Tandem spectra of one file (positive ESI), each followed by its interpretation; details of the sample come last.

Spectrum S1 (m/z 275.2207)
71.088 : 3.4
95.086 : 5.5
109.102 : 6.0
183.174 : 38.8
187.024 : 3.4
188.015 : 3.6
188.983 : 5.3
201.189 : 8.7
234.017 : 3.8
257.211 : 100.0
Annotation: Mass differences fit H2O to 257.211. Likely the lipid MG 12:0 (C15H30O4, [M+H]+). Eluted at 20.3 min.

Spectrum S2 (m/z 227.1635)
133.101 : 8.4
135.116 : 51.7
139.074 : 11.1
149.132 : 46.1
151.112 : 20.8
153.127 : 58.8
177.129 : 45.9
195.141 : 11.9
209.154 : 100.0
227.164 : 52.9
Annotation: Mass differences fit H2O to 209.154. Tentatively Methyl dihydrojasmonate, CCCCCC1C(=O)CCC1CC(=O)OC (C13H22O3, [M+H]+). Eluted at 19.4 min.
Candidates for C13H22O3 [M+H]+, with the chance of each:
  Methyl dihydrojasmonate, CCCCCC1C(=O)CCC1CC(=O)OC: 0.67
  CCCCC1OC2CC(CC(=O)OC)C1C2: 0.05
  something else: 0.28

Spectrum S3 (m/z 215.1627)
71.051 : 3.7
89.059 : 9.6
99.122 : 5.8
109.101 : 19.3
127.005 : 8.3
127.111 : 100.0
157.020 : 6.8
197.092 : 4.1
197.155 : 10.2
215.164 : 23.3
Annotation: C12H23O3+; most likely C12H22O3 as [M+H]+. No structure assigned. Eluted at 19.8 min.
Candidates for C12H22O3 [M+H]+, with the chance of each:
  (3-methyloxiran-2-yl)methyl octanoate, CCCCCCCC(=O)OCC1OC1C: 0.19
  CCCCCCCC(=O)OCC=CCO (in silico): 0.03
  something else: 0.78

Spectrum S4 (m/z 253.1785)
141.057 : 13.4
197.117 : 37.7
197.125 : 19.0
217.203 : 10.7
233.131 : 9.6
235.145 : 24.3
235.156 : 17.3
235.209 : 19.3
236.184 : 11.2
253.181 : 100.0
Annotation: Mass differences fit C4H8 to 197.117. Ion formula probably C15H25O3+. This scan alone may not settle the call. Eluted at 20.0 min.

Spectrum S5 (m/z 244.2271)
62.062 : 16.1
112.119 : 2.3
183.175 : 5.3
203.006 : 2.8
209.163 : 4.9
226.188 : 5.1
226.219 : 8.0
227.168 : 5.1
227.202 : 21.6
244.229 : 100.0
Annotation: Mass differences fit NH3 to 227.202, H2O to 226.219. [M+H]+ of C14H29NO2; probably N-lauroylethanolamine, CCCCCCCCCCCC(=O)NCCO or a near isomer. Eluted at 19.3 min.
Candidates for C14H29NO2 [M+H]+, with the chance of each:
  N-lauroylethanolamine, CCCCCCCCCCCC(=O)NCCO: 0.77
  something else: 0.23

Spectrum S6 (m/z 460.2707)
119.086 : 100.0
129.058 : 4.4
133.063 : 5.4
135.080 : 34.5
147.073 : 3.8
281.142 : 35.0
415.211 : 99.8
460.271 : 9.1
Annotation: Mass differences fit C2H7N to 415.211. Ion formula probably C26H38NO6+. Eluted at 19.6 min.

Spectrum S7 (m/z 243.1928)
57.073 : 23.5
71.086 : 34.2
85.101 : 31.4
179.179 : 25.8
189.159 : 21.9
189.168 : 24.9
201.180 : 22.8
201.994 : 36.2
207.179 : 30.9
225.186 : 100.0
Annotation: Ion formula probably C14H27O3+. This scan alone may not settle the call. Eluted at 19.4 min.

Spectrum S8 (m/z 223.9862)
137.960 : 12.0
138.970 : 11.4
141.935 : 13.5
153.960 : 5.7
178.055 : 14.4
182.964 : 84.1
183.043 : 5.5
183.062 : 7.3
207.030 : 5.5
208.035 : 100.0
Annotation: Likely inorganic or metal-containing ion. Eluted at 19.0 min.

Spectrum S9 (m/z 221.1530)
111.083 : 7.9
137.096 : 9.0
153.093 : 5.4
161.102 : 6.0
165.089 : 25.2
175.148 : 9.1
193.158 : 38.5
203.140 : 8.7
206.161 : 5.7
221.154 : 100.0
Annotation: Mass differences fit CO to 193.158, CH2O2 to 175.148. C14H21O2+; most likely C14H20O2 as [M+H]+. No structure assigned. Eluted at 18.9 min.
Candidates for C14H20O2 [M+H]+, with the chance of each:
  2,6-Di-tert-butyl-1,4-benzoquinone, CC(C)(C)C1=CC(=O)C=C(C(C)(C)C)C1=O: 0.13
  3,5-Di-tert-butyl-o-benzoquinone, CC(C)(C)C1=CC(=O)C(=O)C(C(C)(C)C)=C1: 0.09
  CC(C)(C)C1=CC(=O)C(C(C)(C)C)=CC1=O: 0.05
  something else: 0.73

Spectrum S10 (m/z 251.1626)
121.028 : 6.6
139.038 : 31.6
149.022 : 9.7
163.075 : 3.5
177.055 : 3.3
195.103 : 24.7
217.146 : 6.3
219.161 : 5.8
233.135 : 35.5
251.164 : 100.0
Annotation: Ion formula probably C15H23O3+. Eluted at 19.4 min.
Candidates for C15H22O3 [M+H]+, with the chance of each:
  3,5-Di-Tert-Butyl-4-Hydroxybenzoic Acid, CC(C)(C)c1cc(C(=O)O)cc(C(C)(C)C)c1O: 0.24
  something else: 0.76

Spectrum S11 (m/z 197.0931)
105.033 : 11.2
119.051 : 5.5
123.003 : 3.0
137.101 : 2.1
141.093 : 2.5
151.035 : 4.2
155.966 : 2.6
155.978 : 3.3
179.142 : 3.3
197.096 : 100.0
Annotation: C14H13O+; most likely C14H12O as [M+H]+. No structure assigned. Eluted at 20.2 min.

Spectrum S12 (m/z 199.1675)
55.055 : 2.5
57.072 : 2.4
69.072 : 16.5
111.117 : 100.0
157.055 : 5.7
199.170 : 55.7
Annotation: C12H23O2+; most likely C12H22O2 as [M+H]+. No structure assigned. Eluted at 20.0 min.
Candidates, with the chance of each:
  1-Octen-3-yl butyrate, C=CC(CCCCC)OC(=O)CCC as [M+H]+: 0.07
  CC(C)C(=O)OCC(C)(C)C(O)C(C)C as [M+H-H2O]+: 0.04
  something else: 0.89

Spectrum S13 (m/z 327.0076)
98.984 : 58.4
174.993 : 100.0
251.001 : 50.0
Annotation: Ion formula probably C9H19Cl3O4P+. Eluted at 19.0 min.

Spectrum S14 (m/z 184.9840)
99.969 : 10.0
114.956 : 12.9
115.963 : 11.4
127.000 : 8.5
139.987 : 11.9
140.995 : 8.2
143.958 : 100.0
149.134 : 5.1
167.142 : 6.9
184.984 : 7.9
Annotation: Likely inorganic or metal-containing ion. Eluted at 20.0 min.

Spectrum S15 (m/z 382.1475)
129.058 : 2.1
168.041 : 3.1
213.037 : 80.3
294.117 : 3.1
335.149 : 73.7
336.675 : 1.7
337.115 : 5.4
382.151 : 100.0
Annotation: Ion formula probably C16H25NNaO8+. Eluted at 20.0 min.

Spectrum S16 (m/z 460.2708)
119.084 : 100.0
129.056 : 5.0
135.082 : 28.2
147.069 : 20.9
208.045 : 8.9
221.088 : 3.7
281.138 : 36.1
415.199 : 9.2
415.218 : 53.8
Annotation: Ion formula probably C26H38NO6+. Eluted at 19.1 min.

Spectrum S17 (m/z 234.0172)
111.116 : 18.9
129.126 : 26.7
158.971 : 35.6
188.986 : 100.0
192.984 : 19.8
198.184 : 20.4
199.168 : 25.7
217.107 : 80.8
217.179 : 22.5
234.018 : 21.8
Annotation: Likely inorganic or metal-containing ion. This scan alone may not settle the call. Eluted at 19.6 min.

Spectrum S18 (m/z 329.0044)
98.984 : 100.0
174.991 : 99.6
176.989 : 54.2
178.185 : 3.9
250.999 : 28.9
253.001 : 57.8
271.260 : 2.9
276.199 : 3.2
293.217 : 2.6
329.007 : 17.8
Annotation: Ion formula probably C9H19Cl3O4P+. What was isolated is the M+2 isotope of that ion. Eluted at 19.0 min.

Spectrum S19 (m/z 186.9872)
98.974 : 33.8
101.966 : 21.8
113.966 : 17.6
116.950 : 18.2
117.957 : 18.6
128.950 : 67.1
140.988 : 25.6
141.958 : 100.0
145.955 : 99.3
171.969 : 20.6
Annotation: Likely inorganic or metal-containing ion. Eluted at 19.6 min.

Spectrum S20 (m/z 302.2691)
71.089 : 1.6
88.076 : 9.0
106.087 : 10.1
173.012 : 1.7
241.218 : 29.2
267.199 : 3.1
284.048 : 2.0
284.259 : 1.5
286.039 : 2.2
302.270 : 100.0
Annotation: C17H36NO3+; most likely C17H35NO3 as [M+H]+. No structure assigned. This scan alone may not settle the call. Eluted at 19.4 min.
Candidates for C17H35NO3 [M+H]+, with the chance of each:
  N,N-bis(2-hydroxyethyl)tridecanamide, CCCCCCCCCCCCC(=O)N(CCO)CCO: 0.32
  something else: 0.68

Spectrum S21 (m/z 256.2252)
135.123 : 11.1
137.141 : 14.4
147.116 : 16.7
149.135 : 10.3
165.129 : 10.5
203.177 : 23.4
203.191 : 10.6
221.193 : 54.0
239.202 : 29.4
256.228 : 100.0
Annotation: Ion formula probably C15H30NO2+. Eluted at 18.9 min.

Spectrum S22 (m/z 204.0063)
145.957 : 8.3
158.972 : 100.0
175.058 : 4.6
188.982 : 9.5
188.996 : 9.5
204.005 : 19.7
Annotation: Likely inorganic or metal-containing ion. This scan alone may not settle the call. Eluted at 19.6 min.

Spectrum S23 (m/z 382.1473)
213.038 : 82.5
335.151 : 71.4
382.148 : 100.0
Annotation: Ion formula probably C16H25NNaO8+. Eluted at 20.0 min.

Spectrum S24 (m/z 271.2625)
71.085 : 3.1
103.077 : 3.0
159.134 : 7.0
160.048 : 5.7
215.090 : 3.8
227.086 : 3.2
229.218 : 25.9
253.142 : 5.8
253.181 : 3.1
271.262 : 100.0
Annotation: Mass differences fit C3H6 to 229.218. Ion formula probably C17H35O2+. Eluted at 19.6 min.

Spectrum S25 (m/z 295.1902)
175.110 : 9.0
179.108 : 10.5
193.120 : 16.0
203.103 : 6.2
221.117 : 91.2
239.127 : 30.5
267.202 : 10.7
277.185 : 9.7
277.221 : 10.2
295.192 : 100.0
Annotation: Mass differences fit C4H8 to 239.127. C17H27O4+; most likely C17H26O4 as [M+H]+. No structure assigned. Eluted at 19.1 min.

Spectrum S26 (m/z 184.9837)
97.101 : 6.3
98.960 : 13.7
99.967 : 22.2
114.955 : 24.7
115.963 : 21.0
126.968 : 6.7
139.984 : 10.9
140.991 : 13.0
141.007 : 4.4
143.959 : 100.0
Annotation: Likely inorganic or metal-containing ion. Eluted at 19.0 min.

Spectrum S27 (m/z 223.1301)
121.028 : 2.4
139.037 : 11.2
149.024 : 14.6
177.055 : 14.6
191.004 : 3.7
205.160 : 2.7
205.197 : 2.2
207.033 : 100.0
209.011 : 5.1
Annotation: C13H19O3+; most likely C13H18O3 as [M+H]+. No structure assigned. Some main peaks are unassigned, so the spectrum may be mixed. Eluted at 19.2 min.

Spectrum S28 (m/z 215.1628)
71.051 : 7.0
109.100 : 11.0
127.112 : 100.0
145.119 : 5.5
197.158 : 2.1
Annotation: C12H23O3+; most likely C12H22O3 as [M+H]+. No structure assigned. Eluted at 19.2 min.
Candidates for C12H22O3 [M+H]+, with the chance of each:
  (3-methyloxiran-2-yl)methyl octanoate, CCCCCCCC(=O)OCC1OC1C: 0.19
  CCCCCCCC(=O)OCC=CCO (in silico): 0.03
  something else: 0.78

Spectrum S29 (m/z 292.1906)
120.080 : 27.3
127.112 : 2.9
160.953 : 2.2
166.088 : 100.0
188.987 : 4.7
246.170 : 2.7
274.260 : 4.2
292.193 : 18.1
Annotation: Tentatively Phe-C8:0, CCCCCCCC(=O)NC(Cc1ccccc1)C(=O)O (C17H25NO3, [M+H]+). Class: Carboxylic acids and derivatives. Eluted at 18.9 min.
Candidates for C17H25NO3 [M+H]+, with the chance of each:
  Phe-C8:0, CCCCCCCC(=O)NC(Cc1ccccc1)C(=O)O: 0.54
  something else: 0.46

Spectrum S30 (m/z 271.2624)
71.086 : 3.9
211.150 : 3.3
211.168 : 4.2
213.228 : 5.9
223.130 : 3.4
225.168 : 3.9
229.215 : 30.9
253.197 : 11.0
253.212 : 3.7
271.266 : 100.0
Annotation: Mass differences fit C3H6 to 229.215. Ion formula probably C17H35O2+. Eluted at 18.9 min.

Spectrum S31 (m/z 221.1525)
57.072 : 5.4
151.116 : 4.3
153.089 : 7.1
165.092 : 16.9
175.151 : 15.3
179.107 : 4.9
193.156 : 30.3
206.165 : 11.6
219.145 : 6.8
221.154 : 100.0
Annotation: Mass differences fit C3H6 to 179.107, C4H8 to 165.092, C5H8 to 153.089. C14H21O2+; most likely C14H20O2 as [M+H]+. No structure assigned. Eluted at 19.6 min.

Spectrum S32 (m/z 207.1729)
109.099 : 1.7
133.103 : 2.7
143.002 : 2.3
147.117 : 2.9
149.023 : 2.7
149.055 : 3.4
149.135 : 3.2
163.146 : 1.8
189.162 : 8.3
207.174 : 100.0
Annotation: Mass differences fit H2O to 189.162. Ion formula probably C14H23O+. Eluted at 19.9 min.

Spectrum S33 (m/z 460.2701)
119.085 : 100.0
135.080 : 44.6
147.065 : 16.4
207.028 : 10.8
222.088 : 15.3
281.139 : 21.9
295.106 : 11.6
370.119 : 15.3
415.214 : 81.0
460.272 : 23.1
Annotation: Mass differences fit C2H7N to 415.214. Ion formula probably C26H38NO6+. Eluted at 20.2 min.

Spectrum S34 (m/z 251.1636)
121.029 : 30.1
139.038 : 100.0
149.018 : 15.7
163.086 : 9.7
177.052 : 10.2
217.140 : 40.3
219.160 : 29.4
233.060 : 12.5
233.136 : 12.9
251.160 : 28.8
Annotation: C15H23O3+; most likely C15H22O3 as [M+H]+. No structure assigned. Eluted at 19.9 min.
Candidates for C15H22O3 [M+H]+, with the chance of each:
  2-Ethylhexyl salicylate, CCCCC(CC)COC(=O)c1ccccc1O: 0.41
  Octylparaben, CCCCCCCCOC(=O)c1ccc(O)cc1: 0.25
  CCCCCCCCOc1ccc(C(=O)O)cc1: 0.06
  2-Ethylhexylparaben, CCCCC(CC)COC(=O)c1ccc(O)cc1: 0.06
  6-methylheptyl 4-hydroxybenzoate, CC(C)CCCCCOC(=O)c1ccc(O)cc1: 0.04
  something else: 0.18

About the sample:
Organism or sample type: Aspergillus sydowii
MS platform: TripleTOF 5600
Treatment: 5.13 M NaCl
Strain: EXF-12860
Material: culture supernatant
Time: 4 days
Method: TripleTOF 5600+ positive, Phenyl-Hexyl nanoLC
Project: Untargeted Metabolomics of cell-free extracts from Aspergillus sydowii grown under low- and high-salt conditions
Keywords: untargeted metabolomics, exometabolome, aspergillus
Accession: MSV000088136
